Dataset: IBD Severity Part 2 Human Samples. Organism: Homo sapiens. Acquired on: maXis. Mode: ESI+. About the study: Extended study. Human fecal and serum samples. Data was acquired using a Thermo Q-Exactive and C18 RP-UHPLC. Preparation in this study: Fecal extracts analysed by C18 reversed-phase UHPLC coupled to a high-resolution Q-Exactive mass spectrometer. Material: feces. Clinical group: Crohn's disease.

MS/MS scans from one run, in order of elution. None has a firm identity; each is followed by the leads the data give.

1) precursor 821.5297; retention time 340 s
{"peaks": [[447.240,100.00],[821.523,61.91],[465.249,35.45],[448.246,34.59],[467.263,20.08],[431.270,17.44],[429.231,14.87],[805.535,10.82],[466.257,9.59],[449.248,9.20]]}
Unknown.

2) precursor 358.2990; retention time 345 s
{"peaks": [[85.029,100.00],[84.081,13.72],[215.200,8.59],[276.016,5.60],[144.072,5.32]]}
Ion formula probably C20H40NO4+. This scan alone may not settle the call. (p = 0.69).
Assigned peaks: 84.081 C5H10N+; 85.029 C4H5O2+; 215.200 C13H27O2+

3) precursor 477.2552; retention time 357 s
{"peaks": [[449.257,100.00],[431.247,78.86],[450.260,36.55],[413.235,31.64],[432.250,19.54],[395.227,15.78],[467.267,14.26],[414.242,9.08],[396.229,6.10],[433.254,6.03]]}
Precursor loses CO to 449.257, CH2O2 to 431.247, CH2O2 + H2O to 413.235.

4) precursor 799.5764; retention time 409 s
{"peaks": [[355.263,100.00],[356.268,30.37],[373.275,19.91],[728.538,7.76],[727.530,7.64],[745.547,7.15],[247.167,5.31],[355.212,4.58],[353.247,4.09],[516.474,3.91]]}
Tentatively CC(CCC(=O)OC1CCC2(C)C(C1)CC(O)C1C2CC(O)C2(C)C(C(C)CCC(=O)O)CCC12)C1CCC2C3C(O)CC4CC(O)CCC4(C)C3CC(O)C12C or a related isomer (C48H78O9, [M+H]+). (p = 0.51).
Assigned peaks: 353.247 C24H33O2+; 355.212 C19H31O6+; 355.263 C24H35O2+; 373.275 C24H37O3+; 727.530 C48H71O5+ (loss of H8O4)
Possible structures for C48H78O9 [M+H]+ (probability): 38% CC(CCC(=O)OC1CCC2(C)C(C1)CC(O)C1C2CC(O)C2(C)C(C(C)CCC(=O)O)CCC12)C1CCC2C3C(O)CC4CC(O)CCC4(C)C3CC(O)C12C; 32% CC(CCC(=O)OC(=O)CCC(C)C1CCC2C3C(O)CC4CC(O)CCC4(C)C3CC(O)C12C)C1CCC2C3C(O)CC4CC(O)CCC4(C)C3CC(O)C12C; 30% other

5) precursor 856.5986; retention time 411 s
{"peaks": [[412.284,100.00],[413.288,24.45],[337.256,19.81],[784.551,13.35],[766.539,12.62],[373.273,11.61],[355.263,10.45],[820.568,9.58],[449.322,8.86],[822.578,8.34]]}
Tentatively CC(CCC(=O)OC1CCC2(C)C(C1)CC(O)C1C2CC(O)C2(C)C(C(C)CCC(=O)NCC(=O)O)CCC12)C1CCC2C3C(O)CC4CC(O)CCC4(C)C3CC(O)C12C or a related isomer (C50H81NO10, [M+H]+). Class: Steroids and steroid derivatives. (p = 0.51).
Assigned peaks: 355.263 C24H35O2+; 373.273 C24H37O3+; 412.284 C26H38NO3+; 449.322 C34H41+; 766.539 C50H72NO5+ (loss of H10O5); 784.551 C50H74NO6+ (loss of H8O4); 820.568 C50H78NO8+ (loss of 2 H2O)
Possible structures for C50H81NO10 [M+H]+ (probability): 31% CC(CCC(=O)OC1CCC2(C)C(C1)CC(O)C1C2CC(O)C2(C)C(C(C)CCC(=O)NCC(=O)O)CCC12)C1CCC2C3C(O)CC4CC(O)CCC4(C)C3CC(O)C12C; 27% CC(CCC(=O)NCC(=O)OC1CCC2(C)C(C1)CC(O)C1C2CC(O)C2(C)C(C(C)CCC(=O)O)CCC12)C1CCC2C3C(O)CC4CC(O)CCC4(C)C3CC(O)C12C; 42% other

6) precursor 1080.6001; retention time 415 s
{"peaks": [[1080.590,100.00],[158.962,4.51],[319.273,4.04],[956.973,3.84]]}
Tentatively Cyclolinopeptide B, CCC(C)C1NC(=O)C(C(C)C)NC(=O)C(Cc2ccccc2)NC(=O)C(Cc2ccccc2)NC(=O)C2CCCN2C(=O)C2CCCN2C(=O)C(C(C)CC)NC(=O)C(CC(C)C)NC(=O)C(CCSC)NC1=O or a related isomer (C56H83N9O9S, [M+Na]+). Class: Carboxylic acids and derivatives. Another ion of the same compound would help confirm this. (p = 0.52)

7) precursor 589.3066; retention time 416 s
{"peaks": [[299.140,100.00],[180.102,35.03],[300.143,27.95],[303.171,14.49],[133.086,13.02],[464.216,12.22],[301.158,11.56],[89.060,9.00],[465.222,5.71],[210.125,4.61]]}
Tentatively C=CC1=C(C)C(Cc2[nH]c(Cc3[nH]c(C=C4NC(=O)C(C)=C4CC)c(C)c3CCC(=O)O)c(CCC(=O)O)c2C)NC1=O or a related isomer (C33H40N4O6, [M+H]+). Class: Tetrapyrroles and derivatives. (p = 0.51).
Assigned peaks: 180.102 C10H14NO2+; 299.140 C20H17N3+•; 301.158 C22H21O+; 303.171 C20H21N3+•; 464.216 C26H30N3O5+

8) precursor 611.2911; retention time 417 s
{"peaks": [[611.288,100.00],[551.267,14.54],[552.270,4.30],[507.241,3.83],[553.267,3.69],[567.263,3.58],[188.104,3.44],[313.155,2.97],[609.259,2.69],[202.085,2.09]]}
Ion formula probably C35H39N4O6+. This scan alone may not settle the call.

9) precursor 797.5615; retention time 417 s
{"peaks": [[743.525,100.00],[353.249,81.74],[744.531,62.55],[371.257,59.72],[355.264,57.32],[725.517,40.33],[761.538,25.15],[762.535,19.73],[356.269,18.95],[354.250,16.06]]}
Ion formula probably C48H77O9+. (p = 0.55).
Assigned peaks: 355.264 C24H35O2+; 371.257 C24H35O3+; 743.525 C48H71O6+ (loss of 3 H2O); 744.531 C48H72O6+•
Possible structures for C48H76O9 [M+H]+ (probability): 19% CC(CCC(=O)OC1CCC2(C)C(C1)CC(O)C1C2CC(O)C2(C)C(C(C)CCC(=O)O)CCC12)C1CCC2C3C(=O)CC4CC(O)CCC4(C)C3CC(O)C12C (in silico); 81% other

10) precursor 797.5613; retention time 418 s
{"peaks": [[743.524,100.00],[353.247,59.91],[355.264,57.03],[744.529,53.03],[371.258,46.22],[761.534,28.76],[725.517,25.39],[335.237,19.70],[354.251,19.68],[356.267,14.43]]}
Ion formula probably C48H77O9+. (p = 0.55).
Assigned peaks: 335.237 C24H31O+; 353.247 C24H33O2+; 355.264 C24H35O2+; 371.258 C24H35O3+; 743.524 C48H71O6+ (loss of 3 H2O); 744.529 C48H72O6+•; 761.534 C48H73O7+ (loss of 2 H2O)
Possible structures for C48H76O9 [M+H]+ (probability): 19% CC(CCC(=O)OC1CCC2(C)C(C1)CC(O)C1C2CC(O)C2(C)C(C(C)CCC(=O)O)CCC12)C1CCC2C3C(=O)CC4CC(O)CCC4(C)C3CC(O)C12C (in silico); 81% other

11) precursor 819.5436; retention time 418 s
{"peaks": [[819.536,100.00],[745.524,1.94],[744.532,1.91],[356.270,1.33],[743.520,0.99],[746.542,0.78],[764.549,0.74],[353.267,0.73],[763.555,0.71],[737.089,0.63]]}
Ion formula probably C48H76NaO9+. This scan alone may not settle the call. (p = 0.70).
Assigned peaks: 743.520 C46H72NaO6+ (loss of C2H4O3); 746.542 C46H75NaO6+•; 819.536 C48H76NaO9+ precursor
Possible structures for C48H76O9 [M+Na]+ (probability): 11% CCCCCC1CCCC12CCC(C1(C)CCC(O)C3(C(O)CCC(C)CCCc4ccccc4)C1C(OC(=O)CO)CC(C)C3(O)CCC(=CC(=O)O)CO)C2 (in silico); 89% other

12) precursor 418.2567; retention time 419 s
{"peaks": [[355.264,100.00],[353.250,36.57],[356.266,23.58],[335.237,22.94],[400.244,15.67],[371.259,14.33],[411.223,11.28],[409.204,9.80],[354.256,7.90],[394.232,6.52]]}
Precursor loses H2O to 400.244. Formula candidates: C21H41NO3PS+, score 0.14.

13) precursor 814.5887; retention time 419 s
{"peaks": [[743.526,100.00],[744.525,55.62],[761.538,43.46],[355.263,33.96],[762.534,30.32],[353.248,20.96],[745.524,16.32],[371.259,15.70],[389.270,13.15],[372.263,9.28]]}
Ion formula probably C48H80NO9+. Another ion of the same compound would help confirm this. (p = 0.70).
Assigned peaks: 353.248 C24H33O2+; 355.263 C24H35O2+; 371.259 C24H35O3+; 389.270 C24H37O4+; 743.526 C48H71O6+ (loss of H9NO3); 745.524 C44H73O9+ (loss of C4H7N)

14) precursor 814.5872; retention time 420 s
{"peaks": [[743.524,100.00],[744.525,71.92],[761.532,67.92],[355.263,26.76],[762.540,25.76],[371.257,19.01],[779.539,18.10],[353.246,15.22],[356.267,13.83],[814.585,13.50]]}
Ion formula probably C48H80NO9+. Another ion of the same compound would help confirm this. (p = 0.70).
Assigned peaks: 353.246 C24H33O2+; 355.263 C24H35O2+; 371.257 C24H35O3+; 743.524 C48H71O6+ (loss of H9NO3); 761.532 C48H73O7+ (loss of 2 H2O + NH3); 762.540 C48H74O7+•; 814.585 C48H80NO9+ precursor

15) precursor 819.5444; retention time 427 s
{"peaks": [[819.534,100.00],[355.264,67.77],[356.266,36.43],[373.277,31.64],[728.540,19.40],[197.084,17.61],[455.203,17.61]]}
Ion formula probably C48H76NaO9+. This scan alone may not settle the call. (p = 0.70).
Assigned peaks: 355.264 C24H35O2+; 455.203 C24H32NaO7+; 728.540 C48H72O5+•; 819.534 C48H76NaO9+ precursor
Possible structures for C48H76O9 [M+Na]+ (probability): 11% CCCCCC1CCCC12CCC(C1(C)CCC(O)C3(C(O)CCC(C)CCCc4ccccc4)C1C(OC(=O)CO)CC(C)C3(O)CCC(=CC(=O)O)CO)C2 (in silico); 89% other

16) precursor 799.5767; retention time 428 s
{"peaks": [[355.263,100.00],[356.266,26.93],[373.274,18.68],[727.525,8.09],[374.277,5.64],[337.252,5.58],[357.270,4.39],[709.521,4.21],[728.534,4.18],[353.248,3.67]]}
Tentatively CC(CCC(=O)OC1CCC2(C)C(C1)CC(O)C1C2CC(O)C2(C)C(C(C)CCC(=O)O)CCC12)C1CCC2C3C(O)CC4CC(O)CCC4(C)C3CC(O)C12C or a related isomer (C48H78O9, [M+H]+). (p = 0.51).
Assigned peaks: 337.252 C24H33O+; 355.263 C24H35O2+; 373.274 C24H37O3+; 709.521 C48H69O4+ (loss of H10O5)
Possible structures for C48H78O9 [M+H]+ (probability): 38% CC(CCC(=O)OC1CCC2(C)C(C1)CC(O)C1C2CC(O)C2(C)C(C(C)CCC(=O)O)CCC12)C1CCC2C3C(O)CC4CC(O)CCC4(C)C3CC(O)C12C; 32% CC(CCC(=O)OC(=O)CCC(C)C1CCC2C3C(O)CC4CC(O)CCC4(C)C3CC(O)C12C)C1CCC2C3C(O)CC4CC(O)CCC4(C)C3CC(O)C12C; 30% other

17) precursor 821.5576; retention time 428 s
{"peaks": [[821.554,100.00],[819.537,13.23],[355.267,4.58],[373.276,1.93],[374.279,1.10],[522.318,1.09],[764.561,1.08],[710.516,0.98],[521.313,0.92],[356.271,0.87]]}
Ion formula probably C48H78NaO9+. Another ion of the same compound would help confirm this.

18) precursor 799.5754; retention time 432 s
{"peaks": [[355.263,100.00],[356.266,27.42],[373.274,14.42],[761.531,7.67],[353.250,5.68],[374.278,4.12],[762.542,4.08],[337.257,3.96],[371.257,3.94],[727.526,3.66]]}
Tentatively CC(CCC(=O)OC1CCC2(C)C(C1)CC(O)C1C2CC(O)C2(C)C(C(C)CCC(=O)O)CCC12)C1CCC2C3C(O)CC4CC(O)CCC4(C)C3CC(O)C12C or a related isomer (C48H78O9, [M+H]+). (p = 0.51).
Assigned peaks: 355.263 C24H35O2+; 373.274 C24H37O3+
Possible structures for C48H78O9 [M+H]+ (probability): 38% CC(CCC(=O)OC1CCC2(C)C(C1)CC(O)C1C2CC(O)C2(C)C(C(C)CCC(=O)O)CCC12)C1CCC2C3C(O)CC4CC(O)CCC4(C)C3CC(O)C12C; 32% CC(CCC(=O)OC(=O)CCC(C)C1CCC2C3C(O)CC4CC(O)CCC4(C)C3CC(O)C12C)C1CCC2C3C(O)CC4CC(O)CCC4(C)C3CC(O)C12C; 30% other

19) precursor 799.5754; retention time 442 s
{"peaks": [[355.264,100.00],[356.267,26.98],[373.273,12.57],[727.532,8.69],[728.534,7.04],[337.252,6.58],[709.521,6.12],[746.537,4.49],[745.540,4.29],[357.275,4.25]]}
Tentatively CC(CCC(=O)OC1CCC2(C)C(C1)CC(O)C1C2CC(O)C2(C)C(C(C)CCC(=O)O)CCC12)C1CCC2C3C(O)CC4CC(O)CCC4(C)C3CC(O)C12C or a related isomer (C48H78O9, [M+H]+). (p = 0.51).
Assigned peaks: 337.252 C24H33O+; 355.264 C24H35O2+; 373.273 C24H37O3+; 727.532 C48H71O5+ (loss of H8O4); 745.540 C48H73O6+ (loss of 3 H2O)
Possible structures for C48H78O9 [M+H]+ (probability): 38% CC(CCC(=O)OC1CCC2(C)C(C1)CC(O)C1C2CC(O)C2(C)C(C(C)CCC(=O)O)CCC12)C1CCC2C3C(O)CC4CC(O)CCC4(C)C3CC(O)C12C; 32% CC(CCC(=O)OC(=O)CCC(C)C1CCC2C3C(O)CC4CC(O)CCC4(C)C3CC(O)C12C)C1CCC2C3C(O)CC4CC(O)CCC4(C)C3CC(O)C12C; 30% other

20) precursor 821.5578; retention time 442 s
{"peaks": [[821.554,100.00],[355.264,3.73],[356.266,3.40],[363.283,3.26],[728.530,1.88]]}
Ion formula probably C48H78NaO9+. Another ion of the same compound would help confirm this.

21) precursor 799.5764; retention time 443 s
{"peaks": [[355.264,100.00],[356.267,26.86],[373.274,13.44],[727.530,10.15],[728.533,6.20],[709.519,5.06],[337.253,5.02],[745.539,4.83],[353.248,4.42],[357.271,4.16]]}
Tentatively CC(CCC(=O)OC1CCC2(C)C(C1)CC(O)C1C2CC(O)C2(C)C(C(C)CCC(=O)O)CCC12)C1CCC2C3C(O)CC4CC(O)CCC4(C)C3CC(O)C12C or a related isomer (C48H78O9, [M+H]+). (p = 0.51).
Assigned peaks: 337.253 C24H33O+; 353.248 C24H33O2+; 355.264 C24H35O2+; 373.274 C24H37O3+; 709.519 C48H69O4+ (loss of H10O5); 727.530 C48H71O5+ (loss of H8O4); 745.539 C48H73O6+ (loss of 3 H2O)
Possible structures for C48H78O9 [M+H]+ (probability): 38% CC(CCC(=O)OC1CCC2(C)C(C1)CC(O)C1C2CC(O)C2(C)C(C(C)CCC(=O)O)CCC12)C1CCC2C3C(O)CC4CC(O)CCC4(C)C3CC(O)C12C; 32% CC(CCC(=O)OC(=O)CCC(C)C1CCC2C3C(O)CC4CC(O)CCC4(C)C3CC(O)C12C)C1CCC2C3C(O)CC4CC(O)CCC4(C)C3CC(O)C12C; 30% other

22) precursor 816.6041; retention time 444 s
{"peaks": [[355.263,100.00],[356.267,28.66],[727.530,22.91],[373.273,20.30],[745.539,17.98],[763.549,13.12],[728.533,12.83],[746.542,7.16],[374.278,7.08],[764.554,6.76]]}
Likely formula C48H78O9 ([M+NH4]+, ion C48H82NO9+). (p = 0.71).
Assigned peaks: 355.263 C24H35O2+; 373.273 C24H37O3+; 727.530 C48H71O5+ (loss of H11NO4); 745.539 C48H73O6+ (loss of H9NO3); 763.549 C48H75O7+ (loss of 2 H2O + NH3)
Possible structures for C48H78O9 [M+NH4]+ (probability): 45% CC(CCC(=O)OC1CCC2(C)C(C1)CC(O)C1C2CC(O)C2(C)C(C(C)CCC(=O)O)CCC12)C1CCC2C3C(O)CC4CC(O)CCC4(C)C3CC(O)C12C; 9% CC(CCC(=O)OC(=O)CCC(C)C1CCC2C3C(O)CC4CC(O)CCC4(C)C3CC(O)C12C)C1CCC2C3C(O)CC4CC(O)CCC4(C)C3CC(O)C12C; 6% CC(CCC(=O)O)C1CCC2C3C(O)CC4CCCC(C5CC(O)CC6CC(O)C7C8CCC(C(C)CCC(=O)O)C8(C)C(O)CC7C65C)C4(C)C3CC(O)C12C; 40% other

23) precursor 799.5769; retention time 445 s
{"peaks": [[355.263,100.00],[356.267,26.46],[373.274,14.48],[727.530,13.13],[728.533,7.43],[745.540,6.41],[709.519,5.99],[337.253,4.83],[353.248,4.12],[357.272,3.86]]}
Tentatively CC(CCC(=O)OC1CCC2(C)C(C1)CC(O)C1C2CC(O)C2(C)C(C(C)CCC(=O)O)CCC12)C1CCC2C3C(O)CC4CC(O)CCC4(C)C3CC(O)C12C or a related isomer (C48H78O9, [M+H]+). (p = 0.52).
Assigned peaks: 337.253 C24H33O+; 353.248 C24H33O2+; 355.263 C24H35O2+; 373.274 C24H37O3+; 709.519 C48H69O4+ (loss of H10O5); 727.530 C48H71O5+ (loss of H8O4); 745.540 C48H73O6+ (loss of 3 H2O)
Possible structures for C48H78O9 [M+H]+ (probability): 36% CC(CCC(=O)OC1CCC2(C)C(C1)CC(O)C1C2CC(O)C2(C)C(C(C)CCC(=O)O)CCC12)C1CCC2C3C(O)CC4CC(O)CCC4(C)C3CC(O)C12C; 7% CC(CCC(=O)OC(=O)CCC(C)C1CCC2C3C(O)CC4CC(O)CCC4(C)C3CC(O)C12C)C1CCC2C3C(O)CC4CC(O)CCC4(C)C3CC(O)C12C; 57% other

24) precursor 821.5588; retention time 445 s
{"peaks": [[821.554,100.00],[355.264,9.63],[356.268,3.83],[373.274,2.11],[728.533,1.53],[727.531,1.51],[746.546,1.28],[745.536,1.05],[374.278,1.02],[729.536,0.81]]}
Likely formula C48H78O9 ([M+Na]+, ion C48H78NaO9+). Another ion of the same compound would help confirm this. (p = 0.82).
Assigned peaks: 355.264 C24H35O2+; 373.274 C24H37O3+; 727.531 C48H71O5+ (loss of H7NaO4); 728.533 C46H73NaO5+•; 821.554 C48H78NaO9+ precursor

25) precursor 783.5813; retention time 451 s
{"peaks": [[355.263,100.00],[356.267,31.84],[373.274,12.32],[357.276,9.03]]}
Ion formula probably C48H79O8+. Another ion of the same compound would help confirm this. (p = 0.55).
Assigned peaks: 355.263 C24H35O2+; 373.274 C24H37O3+

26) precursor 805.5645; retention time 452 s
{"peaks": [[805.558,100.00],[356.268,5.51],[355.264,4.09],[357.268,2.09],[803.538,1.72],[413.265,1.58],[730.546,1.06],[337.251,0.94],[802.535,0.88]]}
Tentatively CC(CCC(=O)O)C1CCC2C3C(O)CC4CC(OC(=O)CCC(C)C5CCC6C7C(O)CC8CC(O)CCC8(C)C7CC(O)C56C)CCC4(C)C3CCC12C or a related isomer (C48H78O8, [M+Na]+). Another ion of the same compound would help confirm this. (p = 0.51).
Assigned peaks: 355.264 C24H35O2+; 356.268 C22H37NaO2+•; 413.265 C24H38NaO4+; 805.558 C48H78NaO8+ precursor

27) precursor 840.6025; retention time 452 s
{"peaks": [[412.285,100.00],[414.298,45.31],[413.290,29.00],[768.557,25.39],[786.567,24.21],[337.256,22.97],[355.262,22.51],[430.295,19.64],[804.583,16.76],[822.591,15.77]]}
Likely formula C50H81NO9 ([M+H]+, ion C50H82NO9+). Class: Steroids and steroid derivatives. (p = 0.88).
Assigned peaks: 355.262 C24H35O2+; 412.285 C26H38NO3+; 414.298 C26H40NO3+; 430.295 C26H40NO4+; 768.557 C50H74NO5+ (loss of H8O4); 786.567 C50H76NO6+ (loss of 3 H2O)
Possible structures for C50H81NO9 [M+H]+ (probability): 8% CC(CCC(=O)OC1CCC2(C)C(C1)CC(O)C1C2CC(O)C2(C)C(C(C)CCC(=O)NCC(=O)O)CCC12)C1CCC2C3C(O)CC4CC(O)CCC4(C)C3CCC12C (in silico); 4% CC(CCC(=O)O)C1CCC2C3C(O)CC4CC(OC(=O)CNC(=O)CCC(C)C5CCC6C7C(O)CC8CC(O)CCC8(C)C7CC(O)C56C)CCC4(C)C3CCC12C (in silico); 4% CC(CCC(=O)NCC(=O)O)C1CCC2C3C(O)CC4CC(OC(=O)CCC(C)C5CCC6C7C(O)CC8CC(O)CCC8(C)C7CC(O)C56C)CCC4(C)C3CCC12C (in silico); 84% other

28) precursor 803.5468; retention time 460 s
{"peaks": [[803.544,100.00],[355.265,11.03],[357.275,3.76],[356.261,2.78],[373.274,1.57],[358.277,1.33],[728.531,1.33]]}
Ion formula probably C48H76NaO8+. This scan alone may not settle the call.

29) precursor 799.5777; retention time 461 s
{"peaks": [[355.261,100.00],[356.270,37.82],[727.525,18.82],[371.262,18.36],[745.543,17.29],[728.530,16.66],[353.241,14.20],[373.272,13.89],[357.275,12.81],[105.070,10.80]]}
Precursor loses 3 H2O to 745.543. Low-mass fragments fit 105.070 C8H9+.

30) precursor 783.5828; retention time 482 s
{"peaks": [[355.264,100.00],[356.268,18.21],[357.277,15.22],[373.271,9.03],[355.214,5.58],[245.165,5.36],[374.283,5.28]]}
Ion formula probably C48H79O8+.

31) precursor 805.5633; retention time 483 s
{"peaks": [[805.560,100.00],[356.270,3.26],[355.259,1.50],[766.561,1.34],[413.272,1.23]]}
Tentatively CC(CCC(=O)O)C1CCC2C3C(O)CC4CC(OC(=O)CCC(C)C5CCC6C7C(O)CC8CC(O)CCC8(C)C7CC(O)C56C)CCC4(C)C3CCC12C or a related isomer (C48H78O8, [M+Na]+). Another ion of the same compound would help confirm this. (p = 0.51).
Assigned peaks: 355.259 C22H36NaO2+; 356.270 C24H36O2+•; 805.560 C48H78NaO8+ precursor

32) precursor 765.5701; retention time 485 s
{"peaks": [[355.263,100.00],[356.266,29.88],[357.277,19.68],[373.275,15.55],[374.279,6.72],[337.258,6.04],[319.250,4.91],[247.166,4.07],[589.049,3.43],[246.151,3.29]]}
Likely formula C48H76O7 ([M+H]+, ion C48H77O7+). (p = 0.73).
Assigned peaks: 337.258 C17H37O6+; 355.263 C24H35O2+; 357.277 C24H37O2+; 373.275 C24H37O3+
Possible structures (probability): 18% CC(CCC(=O)OC1CCC2(C)C(C1)CC(O)C1C2CCC2(C)C(C(C)CCC(=O)O)CCC12)C1CCC2C3C(=O)CC4CC(O)CCC4(C)C3CCC12C as [M+H]+; 7% CC(CCC(=O)O)C1CCC2C3C(O)CC4CC(OC(=O)CCC(C)C5CCC6C7C(O)CC8CC(O)CCC8(C)C7CC(O)C56C)CCC4(C)C3CCC12C as [M+H-H2O]+; 4% CC(CCC(=O)OC1CCC2(C)C(C1)CC(O)C1C2CC(O)C2(C)C(C(C)CCC(=O)O)CCC12)C1CCC2C3C(O)CC4CC(O)CCC4(C)C3CCC12C as [M+H-H2O]+; 71% other

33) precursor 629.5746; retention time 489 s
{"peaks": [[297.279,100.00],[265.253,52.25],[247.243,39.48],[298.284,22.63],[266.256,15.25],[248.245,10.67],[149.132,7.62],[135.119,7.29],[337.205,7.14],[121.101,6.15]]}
Ion formula probably C38H77O6+. Another ion of the same compound would help confirm this. (p = 0.90).
Assigned peaks: 121.101 C9H13+; 149.132 C11H17+; 265.253 C18H33O+; 297.279 C19H37O2+

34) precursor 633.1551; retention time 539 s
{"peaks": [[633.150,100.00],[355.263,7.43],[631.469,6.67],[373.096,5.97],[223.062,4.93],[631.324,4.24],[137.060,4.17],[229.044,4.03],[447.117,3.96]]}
Reads as siloxane background ion. This scan alone may not settle the call. (p = 0.93)
